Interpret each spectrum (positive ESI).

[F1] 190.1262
over 20%: 78.0009 [CH4NOS+],134.0635 [C5H12NOS+ (loss of C4H8)],190.1259 [precursor]. 5 to 20%: 104.0472,151.9031,186.1190.
C9H20NOS+; most likely C9H19NOS as [M+H]+. No structure assigned. Observed at 5.1 min. Collision energy 30.
Ranked candidates for C9H19NOS [M+H]+: 0.32 EPTC, CCCN(CCC)C(=O)SCC | 0.68 something else

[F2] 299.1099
over 20%: 299.1107 [precursor]. 5 to 20%: 50.9942,57.0698 [C4H9+],58.0652,81.0699 [C6H9+],95.0862 [C7H11+],123.1170 [C9H15+],211.0573 [C8H12NaO5+ (loss of C4H8O2)],253.8829,271.0795 [C10H16NaO7+ (loss of C2H4)],274.7845.
Tentatively Triethyl citrate, CCOC(=O)CC(O)(CC(=O)OCC)C(=O)OCC (C12H20O7, [M+Na]+). Observed at 5.2 min. Collision energy 30.
Ranked candidates for C12H20O7 [M+Na]+: 0.61 Triethyl citrate, CCOC(=O)CC(O)(CC(=O)OCC)C(=O)OCC | 0.39 something else

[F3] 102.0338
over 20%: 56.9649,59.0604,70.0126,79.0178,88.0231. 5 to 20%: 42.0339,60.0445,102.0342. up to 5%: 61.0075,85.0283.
Formula: undetermined. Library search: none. Observed at 5.3 min. Collision energy 30.

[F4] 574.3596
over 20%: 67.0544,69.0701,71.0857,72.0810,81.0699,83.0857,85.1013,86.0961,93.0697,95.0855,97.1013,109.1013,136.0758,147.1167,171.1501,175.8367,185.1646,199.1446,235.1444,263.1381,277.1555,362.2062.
By mass alone: 147.1167 C11H15+, 136.0758 C8H10NO+, 109.1013 C8H13+, 97.1013 C7H13+, 95.0855 C7H11+, 93.0697 C7H9+, 86.0961 C5H12N+, 85.1013 C6H13+, 83.0857 C6H11+, 81.0699 C6H9+, 72.0810 C4H10N+, 71.0857 C5H11+, 69.0701 C5H9+, 67.0544 C5H7+. Possible markers: 136.0758 (tyrosine immonium), 86.0961 (leucine or isoleucine immonium). Formula: undetermined. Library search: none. Observed at 5.3 min. Collision energy 30.

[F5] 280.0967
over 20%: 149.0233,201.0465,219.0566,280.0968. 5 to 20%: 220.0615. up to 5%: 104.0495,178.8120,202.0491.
Ion formula C18H16OP+; adduct and structure open. The selected precursor is its M+1 isotope peak. Observed at 5.4 min. Collision energy 30.

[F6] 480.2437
over 20%: 69.0337 [C4H5O+],155.0705 [C8H11O3+]. 5 to 20%: 57.8883,310.1389,464.9274.
Best ion formula, uncertain: C21H38NO11+. Observed at 5.4 min. Collision energy 30.

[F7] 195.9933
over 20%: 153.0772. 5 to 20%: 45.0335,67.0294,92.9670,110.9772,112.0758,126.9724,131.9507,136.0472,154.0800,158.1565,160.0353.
Formula: undetermined. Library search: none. Observed at 5.6 min. Collision energy 30.

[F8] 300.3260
over 20%: 244.2638 [C15H34NO+ (loss of C4H8)],300.3266 [precursor]. 5 to 20%: 57.0698 [C4H9+],62.0600 [C2H8NO+],71.0855 [C5H11+],83.0858 [C6H11+],245.2677,282.2804.
Best ion formula, uncertain: C19H42NO+. Observed at 5.6 min. Collision energy 30.

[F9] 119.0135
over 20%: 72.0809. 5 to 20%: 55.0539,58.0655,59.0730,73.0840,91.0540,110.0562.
Formula: undetermined. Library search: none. Observed at 5.7 min. Collision energy 30.

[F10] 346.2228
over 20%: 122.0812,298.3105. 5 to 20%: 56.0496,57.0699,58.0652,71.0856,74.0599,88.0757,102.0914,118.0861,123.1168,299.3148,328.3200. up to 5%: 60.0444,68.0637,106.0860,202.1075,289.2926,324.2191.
Best ion formula, uncertain: C17H32NO6+. The spectrum may be mixed. Observed at 5.9 min. Collision energy 30.

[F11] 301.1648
over 20%: 55.0179 [C3H3O+],62.0602,69.0023,113.0597 [C6H9O2+]. 5 to 20%: 80.9402,241.1250.
Best ion formula, uncertain: C15H25O6+. Observed at 5.9 min. Collision energy 30.
Ranked candidates for C15H24O6 [M+H]+: 0.46 2-[2-(2-prop-2-enoyloxypropoxy)propoxy]propyl prop-2-enoate, C=CC(=O)OCC(C)OCC(C)OCC(C)OC(=O)C=C | 0.54 something else

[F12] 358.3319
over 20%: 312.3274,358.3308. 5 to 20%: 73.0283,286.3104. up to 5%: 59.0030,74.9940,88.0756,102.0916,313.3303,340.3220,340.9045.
Ion formula C21H44NO3+; adduct and structure open. Observed at 6.0 min. Collision energy 30.

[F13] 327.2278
over 20%: 255.1705 [C13H23N2O3+ (loss of C4H8O)],295.2014 [C16H27N2O3+ (loss of CH4O)]. 5 to 20%: 95.8842,98.9839,223.1446 [C12H19N2O2+],256.1732.
Best ion formula, uncertain: C17H31N2O4+. Observed at 6.0 min. Collision energy 30.

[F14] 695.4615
over 20%: 81.0699 [C6H9+],95.0856 [C7H11+],109.1011 [C8H13+],120.9661,575.5038,576.5060,597.4854 [C37H66NaO4+ (loss of H3PO4)]. 5 to 20%: 79.0544 [C6H7+],83.0855 [C6H11+],85.1013 [C6H13+],93.0698 [C7H9+],97.1012 [C7H13+],121.1012 [C9H13+],123.1167 [C9H15+],137.1328 [C10H17+],184.0734,239.2374 [C16H31O+],263.2378 [C18H31O+],309.2781 [C20H37O2+],433.2329 [C19H39NaO7P+],439.2234 [C21H37NaO6P+],598.4894.
Ion formula C37H69NaO8P+; adduct and structure open. Likely class: Glycerophospholipids. Observed at 6.1 min. Collision energy 30.

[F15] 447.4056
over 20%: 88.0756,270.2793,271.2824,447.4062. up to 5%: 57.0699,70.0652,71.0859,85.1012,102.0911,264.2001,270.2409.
Ranked ion formulas (unconfirmed): C27H51N4O+ 0.86. If right, neutral C27H50N4O, [M+H]+. Assuming C27H51N4O+: peaks explained: 270.2793 C17H36NO+, 88.0756 C4H10NO+, 70.0652 C4H8N+. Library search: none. The spectrum may be mixed. Observed at 6.2 min. Collision energy 30.

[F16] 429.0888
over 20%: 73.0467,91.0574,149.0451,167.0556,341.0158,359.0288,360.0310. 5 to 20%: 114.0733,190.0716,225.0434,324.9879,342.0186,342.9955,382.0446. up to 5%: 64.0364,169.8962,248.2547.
Likely siloxane background ion. Observed at 6.3 min. Collision energy 30.

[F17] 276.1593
over 20%: 276.1594 [precursor]. up to 5%: 202.1225 [C13H16NO+ (loss of C3H6O2)],220.0955.
C16H22NO3+; most likely C16H21NO3 as [M+H]+. No structure assigned. Observed at 6.3 min. Collision energy 30.

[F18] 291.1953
over 20%: 249.1851 [C16H25O2+ (loss of C2H2O)]. 5 to 20%: 250.1884,291.1958 [precursor].
Ion formula C18H27O3+; adduct and structure open. This scan alone may not settle the call. Observed at 6.3 min. Collision energy 30.

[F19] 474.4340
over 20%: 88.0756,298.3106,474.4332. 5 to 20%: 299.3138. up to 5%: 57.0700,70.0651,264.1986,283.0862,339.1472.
By mass alone: 88.0756 C4H10NO+. Ranked ion formulas (unconfirmed): C28H60NO2S+ 0.12. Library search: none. Observed at 6.5 min. Collision energy 30.

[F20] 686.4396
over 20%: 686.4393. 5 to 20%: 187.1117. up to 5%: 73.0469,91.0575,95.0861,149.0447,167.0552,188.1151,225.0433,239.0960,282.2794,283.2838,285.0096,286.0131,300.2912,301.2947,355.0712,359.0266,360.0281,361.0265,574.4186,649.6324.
By mass alone: 149.0447 C5H9O5+. Formula: undetermined. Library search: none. Observed at 6.6 min. Collision energy 30.

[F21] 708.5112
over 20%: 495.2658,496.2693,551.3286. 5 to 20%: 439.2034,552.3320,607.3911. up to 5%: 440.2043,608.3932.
Ranked ion formulas (unconfirmed): C44H71NO4P+ 0.33. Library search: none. Observed at 6.6 min. Collision energy 30.

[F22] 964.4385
over 20%: 155.0704 [C8H11O3+]. 5 to 20%: 156.0741,173.0814 [C8H13O4+],241.1087. up to 5%: 118.0428,259.1173.
C44H70NO22+; most likely C44H66O22 as [M+NH4]+. No structure assigned. Another ion of the same compound would help confirm this. Observed at 6.7 min. Collision energy 30.

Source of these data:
Mass spectrometer: Thermo Orbitrap Exploris 120
Study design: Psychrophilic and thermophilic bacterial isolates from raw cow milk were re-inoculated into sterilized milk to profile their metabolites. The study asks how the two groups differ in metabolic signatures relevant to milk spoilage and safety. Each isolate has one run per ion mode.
Material: sterilized milk culture
Treatment: thermophilic isolate inoculated, 55 C for 48 hours
Strain: isolate ER1
Group: thermophile
Method: positive ion mode
Title: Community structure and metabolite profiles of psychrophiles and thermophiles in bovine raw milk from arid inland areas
